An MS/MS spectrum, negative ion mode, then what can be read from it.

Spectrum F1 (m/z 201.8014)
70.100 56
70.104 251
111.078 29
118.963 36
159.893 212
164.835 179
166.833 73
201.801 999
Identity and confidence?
Reads as inorganic or metal-containing ion. It comes off at 30.5 min. CE 21.5.

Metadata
Source: Solanum lycopersicum
MS platform: Thermo Q Exactive Plus Orbitrap
Study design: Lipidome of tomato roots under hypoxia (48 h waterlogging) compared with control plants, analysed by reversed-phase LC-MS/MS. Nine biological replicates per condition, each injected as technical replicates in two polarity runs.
Run details: extract: isopropanol/chloroform/methanol lipid extraction; strain: Moneymaker; material: roots; treatment: control (no waterlogging); method: C30 reversed phase, negative mode
Data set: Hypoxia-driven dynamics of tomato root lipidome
